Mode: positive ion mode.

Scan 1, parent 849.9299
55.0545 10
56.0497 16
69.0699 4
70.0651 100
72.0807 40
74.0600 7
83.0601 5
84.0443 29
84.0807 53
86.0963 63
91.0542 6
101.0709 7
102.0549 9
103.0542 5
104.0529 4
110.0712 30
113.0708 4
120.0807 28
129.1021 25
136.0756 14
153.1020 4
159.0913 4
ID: Low-mass fragments fit 136.0756 C8H10NO+, 129.1021 C6H13N2O+, 120.0807 C8H10N+, 110.0712 C5H8N3+, 102.0549 C4H8NO2+, 101.0709 C4H9N2O+, 91.0542 C7H7+, 86.0963 C5H12N+, 84.0807 C5H10N+, 84.0443 C4H6NO+, 83.0601 C4H7N2+, 74.0600 C3H8NO+, 72.0807 C4H10N+, 70.0651 C4H8N+, 56.0497 C3H6N+, 55.0545 C4H7+. Commonly read as 120.0807 (phenylalanine immonium), 110.0712 (histidine immonium), 86.0963 (leucine or isoleucine immonium), though other structures fit. RT = 314 s

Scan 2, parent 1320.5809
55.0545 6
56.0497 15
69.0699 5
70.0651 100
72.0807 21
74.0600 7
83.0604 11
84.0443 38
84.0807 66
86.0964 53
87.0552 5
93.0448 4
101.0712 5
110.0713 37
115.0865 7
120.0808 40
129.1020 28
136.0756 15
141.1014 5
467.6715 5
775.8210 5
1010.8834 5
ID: Low-mass fragments fit 136.0756 C8H10NO+, 129.1020 C6H13N2O+, 120.0808 C8H10N+, 115.0865 C5H11N2O+, 110.0713 C5H8N3+, 87.0552 C3H7N2O+, 86.0964 C5H12N+, 84.0807 C5H10N+, 84.0443 C4H6NO+, 83.0604 C4H7N2+, 74.0600 C3H8NO+, 72.0807 C4H10N+, 70.0651 C4H8N+, 69.0699 C5H9+, 56.0497 C3H6N+, 55.0545 C4H7+. Commonly read as 136.0756 (tyrosine immonium), 120.0808 (phenylalanine immonium), 110.0713 (histidine immonium), though other structures fit. RT = 310 s

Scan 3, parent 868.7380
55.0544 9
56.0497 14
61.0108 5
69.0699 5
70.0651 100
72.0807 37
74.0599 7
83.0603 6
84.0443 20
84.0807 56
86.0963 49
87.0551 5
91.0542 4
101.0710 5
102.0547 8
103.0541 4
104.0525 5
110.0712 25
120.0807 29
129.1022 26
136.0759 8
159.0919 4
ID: Low-mass fragments fit 136.0759 C8H10NO+, 129.1022 C6H13N2O+, 120.0807 C8H10N+, 110.0712 C5H8N3+, 102.0547 C4H8NO2+, 101.0710 C4H9N2O+, 86.0963 C5H12N+, 84.0807 C5H10N+, 84.0443 C4H6NO+, 83.0603 C4H7N2+, 74.0599 C3H8NO+, 72.0807 C4H10N+, 70.0651 C4H8N+, 69.0699 C5H9+, 56.0497 C3H6N+, 55.0544 C4H7+. Commonly read as 120.0807 (phenylalanine immonium), 110.0712 (histidine immonium), 86.0963 (leucine or isoleucine immonium), though other structures fit. RT = 314 s

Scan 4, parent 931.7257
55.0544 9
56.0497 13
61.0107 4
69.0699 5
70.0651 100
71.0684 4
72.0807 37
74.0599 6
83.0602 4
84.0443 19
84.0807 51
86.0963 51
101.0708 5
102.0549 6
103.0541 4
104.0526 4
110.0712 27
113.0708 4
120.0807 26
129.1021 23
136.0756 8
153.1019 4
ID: Low-mass fragments fit 136.0756 C8H10NO+, 129.1021 C6H13N2O+, 120.0807 C8H10N+, 110.0712 C5H8N3+, 102.0549 C4H8NO2+, 86.0963 C5H12N+, 84.0807 C5H10N+, 84.0443 C4H6NO+, 74.0599 C3H8NO+, 72.0807 C4H10N+, 70.0651 C4H8N+, 56.0497 C3H6N+, 55.0544 C4H7+. Commonly read as 120.0807 (phenylalanine immonium), 110.0712 (histidine immonium), 86.0963 (leucine or isoleucine immonium), though other structures fit. RT = 310 s

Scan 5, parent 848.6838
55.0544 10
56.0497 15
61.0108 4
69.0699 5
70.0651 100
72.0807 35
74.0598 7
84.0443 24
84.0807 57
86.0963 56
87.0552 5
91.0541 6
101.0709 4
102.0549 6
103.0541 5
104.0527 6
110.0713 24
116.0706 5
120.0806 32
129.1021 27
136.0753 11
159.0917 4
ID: Low-mass fragments fit 136.0753 C8H10NO+, 129.1021 C6H13N2O+, 120.0806 C8H10N+, 110.0713 C5H8N3+, 102.0549 C4H8NO2+, 91.0541 C7H7+, 87.0552 C3H7N2O+, 86.0963 C5H12N+, 84.0807 C5H10N+, 84.0443 C4H6NO+, 74.0598 C3H8NO+, 72.0807 C4H10N+, 70.0651 C4H8N+, 69.0699 C5H9+, 56.0497 C3H6N+, 55.0544 C4H7+. Commonly read as 120.0806 (phenylalanine immonium), 110.0713 (histidine immonium), 86.0963 (leucine or isoleucine immonium), though other structures fit. RT = 315 s

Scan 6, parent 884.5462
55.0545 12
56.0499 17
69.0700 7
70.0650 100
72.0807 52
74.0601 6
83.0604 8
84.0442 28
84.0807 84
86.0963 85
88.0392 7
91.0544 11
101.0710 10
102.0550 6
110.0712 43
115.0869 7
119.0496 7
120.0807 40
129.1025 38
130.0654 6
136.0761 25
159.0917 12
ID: Low-mass fragments fit 159.0917 C10H11N2+, 136.0761 C8H10NO+, 130.0654 C9H8N+, 129.1025 C6H13N2O+, 120.0807 C8H10N+, 115.0869 C5H11N2O+, 110.0712 C5H8N3+, 102.0550 C4H8NO2+, 101.0710 C4H9N2O+, 91.0544 C7H7+, 88.0392 C3H6NO2+, 86.0963 C5H12N+, 84.0807 C5H10N+, 84.0442 C4H6NO+, 83.0604 C4H7N2+, 74.0601 C3H8NO+, 72.0807 C4H10N+, 70.0650 C4H8N+, 69.0700 C5H9+, 56.0499 C3H6N+, 55.0545 C4H7+. Commonly read as 136.0761 (tyrosine immonium), 120.0807 (phenylalanine immonium), 110.0712 (histidine immonium), though other structures fit. RT = 315 s

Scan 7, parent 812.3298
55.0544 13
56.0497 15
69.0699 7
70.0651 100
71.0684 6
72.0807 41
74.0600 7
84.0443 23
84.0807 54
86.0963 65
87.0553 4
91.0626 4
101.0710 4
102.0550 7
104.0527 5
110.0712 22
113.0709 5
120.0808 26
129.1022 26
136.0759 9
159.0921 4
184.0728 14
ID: Low-mass fragments fit 136.0759 C8H10NO+, 129.1022 C6H13N2O+, 120.0808 C8H10N+, 113.0709 C5H9N2O+, 110.0712 C5H8N3+, 102.0550 C4H8NO2+, 86.0963 C5H12N+, 84.0807 C5H10N+, 84.0443 C4H6NO+, 74.0600 C3H8NO+, 72.0807 C4H10N+, 70.0651 C4H8N+, 69.0699 C5H9+, 56.0497 C3H6N+, 55.0544 C4H7+. Commonly read as 120.0808 (phenylalanine immonium), 110.0712 (histidine immonium), 84.0807 (lysine or pipecolate immonium), though other structures fit. RT = 312 s

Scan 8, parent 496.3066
81.0698 15 C6H9+
93.0696 16 C7H9+
98.0598 42 C5H8NO+
105.0698 16 C8H9+
107.0856 13 C8H11+
108.0477 100 C3H10NOS+
126.0221 38 C2H8NO3S+
131.0856 14 C10H11+
145.1013 16 C11H13+
159.1169 13 C12H15+
199.1479 14 C15H19+
209.1324 17 C16H17+
317.2260 13 C24H29+ loss of C3H17NO5S
335.2353 24 C24H31O+ loss of C3H15NO4S
353.2465 20 C24H33O2+ loss of C3H13NO3S
396.2885 20 C26H38NO2+ loss of CH8O3S
414.2984 69 C26H40NO3+ loss of CH6O2S
432.3098 50 C26H42NO4+ loss of CH4OS
443.2796 13
460.2883 17 C27H42NO3S+ loss of 2 H2O
478.3013 76
496.3098 65 precursor
ID: Ion C27H46NO5S+, likely [M+H]+ of C27H45NO5S; structure open. Likely class: Steroids and steroid derivatives. (p = 0.87). RT = 315 s.
Possible structures for C27H45NO5S [M+H]+ (probability): 0.30 CC(CCC(=O)NCCS(C)=O)C1CCC2C3C(=O)CC4CC(O)CCC4(C)C3CC(O)C12C | 0.70 other

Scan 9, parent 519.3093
95.0854 13 C7H11+
105.0699 13 C8H9+
107.0854 10 C8H11+
119.0854 13 C9H11+
126.0218 24 C2H8NO3S+
157.1007 11 C12H13+
159.1163 17 C12H15+
169.1009 11 C13H13+
171.1164 17 C13H15+
173.1321 13 C13H17+
185.1326 15 C14H17+
199.1479 16 C15H19+
213.1280 17 C15H17O+
213.1639 14 C16H21+
279.2101 15
281.2252 63 C21H29+
305.2261 12
323.2361 61
448.2505 100 C25H38NO4S+ loss of H9NO3
466.2615 57 C25H40NO5S+ loss of 2 H2O + NH3
484.2715 57 C25H42NO6S+ loss of H2O + NH3
502.2847 19
ID: Likely CC(CC(=O)NCCS(=O)(=O)O)C1CCC2C3C(O)CC4CC(O)CCC4(C)C3CC(O)C12C or a close isomer (C25H43NO7S, [M+NH4]+). Likely class: Steroids and steroid derivatives. (p = 0.87). RT = 314 s.
Possible structures for C25H43NO7S [M+NH4]+ (probability): 0.48 CC(CC(=O)NCCS(=O)(=O)O)C1CCC2C3C(O)CC4CC(O)CCC4(C)C3CC(O)C12C | 0.12 CC12CCC(O)CC1CC(O)C1C2CC(O)C2(C)C(CCCC(=O)NCCS(=O)(=O)O)CCC12 | 0.40 other

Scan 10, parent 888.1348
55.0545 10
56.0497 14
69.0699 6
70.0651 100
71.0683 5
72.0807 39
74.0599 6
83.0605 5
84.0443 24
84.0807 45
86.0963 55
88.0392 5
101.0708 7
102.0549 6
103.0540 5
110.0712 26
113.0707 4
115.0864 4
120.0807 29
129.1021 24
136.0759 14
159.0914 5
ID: Low-mass fragments fit 136.0759 C8H10NO+, 129.1021 C6H13N2O+, 120.0807 C8H10N+, 110.0712 C5H8N3+, 102.0549 C4H8NO2+, 101.0708 C4H9N2O+, 86.0963 C5H12N+, 84.0807 C5H10N+, 84.0443 C4H6NO+, 83.0605 C4H7N2+, 74.0599 C3H8NO+, 72.0807 C4H10N+, 70.0651 C4H8N+, 69.0699 C5H9+, 56.0497 C3H6N+, 55.0545 C4H7+. Commonly read as 120.0807 (phenylalanine immonium), 110.0712 (histidine immonium), 86.0963 (leucine or isoleucine immonium), though other structures fit. RT = 313 s

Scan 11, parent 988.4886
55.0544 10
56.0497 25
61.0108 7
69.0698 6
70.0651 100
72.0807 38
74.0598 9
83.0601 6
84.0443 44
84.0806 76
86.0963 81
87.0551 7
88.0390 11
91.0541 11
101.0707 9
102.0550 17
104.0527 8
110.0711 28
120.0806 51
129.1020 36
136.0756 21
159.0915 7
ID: Low-mass fragments fit 159.0915 C10H11N2+, 136.0756 C8H10NO+, 129.1020 C6H13N2O+, 120.0806 C8H10N+, 110.0711 C5H8N3+, 102.0550 C4H8NO2+, 101.0707 C4H9N2O+, 91.0541 C7H7+, 88.0390 C3H6NO2+, 87.0551 C3H7N2O+, 86.0963 C5H12N+, 84.0806 C5H10N+, 84.0443 C4H6NO+, 83.0601 C4H7N2+, 74.0598 C3H8NO+, 72.0807 C4H10N+, 70.0651 C4H8N+, 69.0698 C5H9+, 56.0497 C3H6N+, 55.0544 C4H7+. Commonly read as 136.0756 (tyrosine immonium), 120.0806 (phenylalanine immonium), 110.0711 (histidine immonium), though other structures fit. RT = 311 s

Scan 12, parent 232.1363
55.0180 6 C3H3O+ loss of C8H19NOS
55.0544 19 C4H7+ loss of C7H15NO2S
58.9952 49 C2H3S+ loss of C9H19NO2
67.0543 35 C5H7+ loss of C6H15NO2S
69.0698 50 C5H9+ loss of C6H13NO2S
73.0107 5 C3H5S+ loss of C8H17NO2
76.0214 18 C2H6NS+ loss of C9H16O2
81.0701 5 C6H9+ loss of C5H13NO2S
83.0853 4 C6H11+ loss of C5H11NO2S
86.9898 29 C3H3OS+ loss of C8H19NO
87.0262 40 C4H7S+ loss of C7H15NO2
88.0214 7 C3H6NS+ loss of C8H16O2
88.0392 5 C3H6NO2+ loss of C8H16S
101.0418 14 C5H9S+ loss of C6H13NO2
105.0004 10 C3H5O2S+ loss of C8H17N
109.1011 20 C8H13+ loss of C3H9NO2S
116.0528 10 C5H10NS+ loss of C6H12O2
128.1432 69 C8H18N+ loss of C3H4O2S
143.0883 4 C8H15S+ loss of C3H7NO2
186.1310 29 C10H20NS+ loss of CH2O2
215.1097 72 C11H19O2S+ loss of NH3
232.1360 100 precursor
ID: [M+H]+ of C11H21NO2S, probably 2-heptyl-1,3-thiazolidine-4-carboxylic acid, CCCCCCCC1NC(C(=O)O)CS1. Likely class: Carboxylic acids and derivatives. (p = 0.71). RT = 319 s.
Possible structures for C11H21NO2S [M+H]+ (probability): 0.71 2-heptyl-1,3-thiazolidine-4-carboxylic acid, CCCCCCCC1NC(C(=O)O)CS1 | 0.03 2-heptan-3-yl-1,3-thiazolidine-4-carboxylic acid, CCCCC(CC)C1NC(C(=O)O)CS1 | 0.26 other

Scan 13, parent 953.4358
55.0544 9 C4H7+
56.0497 28 C3H6N+
60.0445 8 C2H6NO+
61.0108 10
69.0700 7 C5H9+
70.0651 82 C4H8N+
72.0807 33 C4H10N+
74.0600 15 C3H8NO+
83.0602 6 C4H7N2+
84.0443 39 C4H6NO+
84.0807 100 C5H10N+
85.0841 6
86.0963 81 C5H12N+
87.0552 12 C3H7N2O+
101.0710 9 C4H9N2O+
102.0548 11 C4H8NO2+
104.0527 12
110.0712 27 C5H8N3+
120.0807 39 C8H10N+
129.1021 56 C6H13N2O+
136.0756 20 C8H10NO+
159.0919 6 C10H11N2+
ID: Tentative composition C47H62N8NaO12+. This ion alone may not settle the call. (p = 0.52). RT = 316 s

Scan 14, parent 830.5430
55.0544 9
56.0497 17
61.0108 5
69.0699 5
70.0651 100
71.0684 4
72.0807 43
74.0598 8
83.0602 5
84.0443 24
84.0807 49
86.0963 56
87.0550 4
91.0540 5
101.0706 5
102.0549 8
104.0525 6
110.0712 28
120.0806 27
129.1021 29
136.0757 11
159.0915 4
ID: Low-mass fragments fit 136.0757 C8H10NO+, 129.1021 C6H13N2O+, 120.0806 C8H10N+, 110.0712 C5H8N3+, 102.0549 C4H8NO2+, 101.0706 C4H9N2O+, 91.0540 C7H7+, 86.0963 C5H12N+, 84.0807 C5H10N+, 84.0443 C4H6NO+, 74.0598 C3H8NO+, 72.0807 C4H10N+, 70.0651 C4H8N+, 56.0497 C3H6N+, 55.0544 C4H7+. Commonly read as 120.0806 (phenylalanine immonium), 110.0712 (histidine immonium), 86.0963 (leucine or isoleucine immonium), though other structures fit. RT = 313 s

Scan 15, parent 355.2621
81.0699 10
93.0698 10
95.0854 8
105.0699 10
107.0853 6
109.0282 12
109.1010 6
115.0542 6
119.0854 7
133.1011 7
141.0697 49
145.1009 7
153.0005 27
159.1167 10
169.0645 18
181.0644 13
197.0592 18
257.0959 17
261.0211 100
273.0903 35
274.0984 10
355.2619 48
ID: Composition C24H35O2+; not identified further. A better scan would help confirm this. RT = 317 s

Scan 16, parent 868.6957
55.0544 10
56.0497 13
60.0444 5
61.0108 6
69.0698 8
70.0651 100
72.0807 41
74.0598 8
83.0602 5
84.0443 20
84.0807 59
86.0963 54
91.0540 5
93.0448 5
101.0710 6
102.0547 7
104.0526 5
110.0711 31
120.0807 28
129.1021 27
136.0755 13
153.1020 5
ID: Low-mass fragments fit 136.0755 C8H10NO+, 129.1021 C6H13N2O+, 120.0807 C8H10N+, 110.0711 C5H8N3+, 102.0547 C4H8NO2+, 101.0710 C4H9N2O+, 86.0963 C5H12N+, 84.0807 C5H10N+, 84.0443 C4H6NO+, 83.0602 C4H7N2+, 74.0598 C3H8NO+, 72.0807 C4H10N+, 70.0651 C4H8N+, 69.0698 C5H9+, 56.0497 C3H6N+, 55.0544 C4H7+. Commonly read as 120.0807 (phenylalanine immonium), 110.0711 (histidine immonium), 86.0963 (leucine or isoleucine immonium), though other structures fit. RT = 316 s

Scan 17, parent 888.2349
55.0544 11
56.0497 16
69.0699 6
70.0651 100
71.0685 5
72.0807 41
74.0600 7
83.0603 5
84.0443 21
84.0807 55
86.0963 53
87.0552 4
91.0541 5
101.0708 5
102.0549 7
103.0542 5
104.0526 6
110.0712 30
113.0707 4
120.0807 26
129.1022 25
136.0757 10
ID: Low-mass fragments fit 136.0757 C8H10NO+, 129.1022 C6H13N2O+, 120.0807 C8H10N+, 110.0712 C5H8N3+, 102.0549 C4H8NO2+, 101.0708 C4H9N2O+, 86.0963 C5H12N+, 84.0807 C5H10N+, 84.0443 C4H6NO+, 74.0600 C3H8NO+, 72.0807 C4H10N+, 70.0651 C4H8N+, 69.0699 C5H9+, 56.0497 C3H6N+, 55.0544 C4H7+. Commonly read as 120.0807 (phenylalanine immonium), 110.0712 (histidine immonium), 86.0963 (leucine or isoleucine immonium), though other structures fit. RT = 312 s

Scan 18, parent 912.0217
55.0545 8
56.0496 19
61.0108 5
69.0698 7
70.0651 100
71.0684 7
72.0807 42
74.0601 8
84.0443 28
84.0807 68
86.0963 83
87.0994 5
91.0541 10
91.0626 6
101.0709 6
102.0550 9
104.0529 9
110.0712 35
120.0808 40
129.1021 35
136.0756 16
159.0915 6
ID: Low-mass fragments fit 159.0915 C10H11N2+, 136.0756 C8H10NO+, 129.1021 C6H13N2O+, 120.0808 C8H10N+, 110.0712 C5H8N3+, 102.0550 C4H8NO2+, 101.0709 C4H9N2O+, 91.0541 C7H7+, 86.0963 C5H12N+, 84.0807 C5H10N+, 84.0443 C4H6NO+, 74.0601 C3H8NO+, 72.0807 C4H10N+, 70.0651 C4H8N+, 69.0698 C5H9+, 56.0496 C3H6N+, 55.0545 C4H7+. Commonly read as 136.0756 (tyrosine immonium), 120.0808 (phenylalanine immonium), 110.0712 (histidine immonium), though other structures fit. RT = 314 s

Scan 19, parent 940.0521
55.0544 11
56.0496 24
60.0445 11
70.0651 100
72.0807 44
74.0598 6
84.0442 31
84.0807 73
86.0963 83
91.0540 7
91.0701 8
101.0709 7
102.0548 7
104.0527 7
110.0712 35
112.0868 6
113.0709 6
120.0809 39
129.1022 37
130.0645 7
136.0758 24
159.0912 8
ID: Low-mass fragments fit 159.0912 C10H11N2+, 136.0758 C8H10NO+, 130.0645 C9H8N+, 129.1022 C6H13N2O+, 120.0809 C8H10N+, 113.0709 C5H9N2O+, 112.0868 C5H10N3+, 110.0712 C5H8N3+, 102.0548 C4H8NO2+, 101.0709 C4H9N2O+, 91.0540 C7H7+, 86.0963 C5H12N+, 84.0807 C5H10N+, 84.0442 C4H6NO+, 74.0598 C3H8NO+, 72.0807 C4H10N+, 70.0651 C4H8N+, 60.0445 C2H6NO+, 56.0496 C3H6N+, 55.0544 C4H7+. Commonly read as 136.0758 (tyrosine immonium), 120.0809 (phenylalanine immonium), 110.0712 (histidine immonium), though other structures fit. RT = 313 s

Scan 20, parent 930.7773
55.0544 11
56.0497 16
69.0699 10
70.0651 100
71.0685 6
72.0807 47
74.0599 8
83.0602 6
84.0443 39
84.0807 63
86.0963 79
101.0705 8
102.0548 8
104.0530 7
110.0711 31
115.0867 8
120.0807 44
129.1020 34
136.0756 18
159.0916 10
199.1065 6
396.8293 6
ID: Low-mass fragments fit 159.0916 C10H11N2+, 136.0756 C8H10NO+, 129.1020 C6H13N2O+, 120.0807 C8H10N+, 115.0867 C5H11N2O+, 110.0711 C5H8N3+, 102.0548 C4H8NO2+, 101.0705 C4H9N2O+, 86.0963 C5H12N+, 84.0807 C5H10N+, 84.0443 C4H6NO+, 83.0602 C4H7N2+, 74.0599 C3H8NO+, 72.0807 C4H10N+, 70.0651 C4H8N+, 69.0699 C5H9+, 56.0497 C3H6N+, 55.0544 C4H7+. Commonly read as 136.0756 (tyrosine immonium), 120.0807 (phenylalanine immonium), 110.0711 (histidine immonium), though other structures fit. RT = 314 s

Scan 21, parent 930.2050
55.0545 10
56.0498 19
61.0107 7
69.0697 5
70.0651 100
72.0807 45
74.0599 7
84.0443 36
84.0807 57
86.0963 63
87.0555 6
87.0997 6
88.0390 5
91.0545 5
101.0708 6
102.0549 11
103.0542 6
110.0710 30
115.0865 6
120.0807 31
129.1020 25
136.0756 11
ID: Low-mass fragments fit 136.0756 C8H10NO+, 129.1020 C6H13N2O+, 120.0807 C8H10N+, 115.0865 C5H11N2O+, 110.0710 C5H8N3+, 103.0542 C8H7+, 102.0549 C4H8NO2+, 101.0708 C4H9N2O+, 91.0545 C7H7+, 88.0390 C3H6NO2+, 87.0555 C3H7N2O+, 86.0963 C5H12N+, 84.0807 C5H10N+, 84.0443 C4H6NO+, 74.0599 C3H8NO+, 72.0807 C4H10N+, 70.0651 C4H8N+, 69.0697 C5H9+, 56.0498 C3H6N+, 55.0545 C4H7+. Commonly read as 120.0807 (phenylalanine immonium), 110.0710 (histidine immonium), 86.0963 (leucine or isoleucine immonium), though other structures fit. RT = 311 s

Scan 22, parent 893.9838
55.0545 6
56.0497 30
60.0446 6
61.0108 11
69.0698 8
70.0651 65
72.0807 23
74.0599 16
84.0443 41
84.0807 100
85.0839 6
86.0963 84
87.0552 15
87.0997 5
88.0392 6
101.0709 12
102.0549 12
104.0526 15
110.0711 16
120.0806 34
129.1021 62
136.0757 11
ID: Low-mass fragments fit 136.0757 C8H10NO+, 129.1021 C6H13N2O+, 120.0806 C8H10N+, 110.0711 C5H8N3+, 102.0549 C4H8NO2+, 101.0709 C4H9N2O+, 88.0392 C3H6NO2+, 87.0552 C3H7N2O+, 86.0963 C5H12N+, 84.0807 C5H10N+, 84.0443 C4H6NO+, 74.0599 C3H8NO+, 72.0807 C4H10N+, 70.0651 C4H8N+, 69.0698 C5H9+, 60.0446 C2H6NO+, 56.0497 C3H6N+, 55.0545 C4H7+. Commonly read as 120.0806 (phenylalanine immonium), 110.0711 (histidine immonium), 86.0963 (leucine or isoleucine immonium), though other structures fit. RT = 317 s

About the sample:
Species: Mus musculus
Acquired on: Q Exactive
Run details: material: ileum; extract: 70% methanol
Title: BAAT knockout mouse metabolome
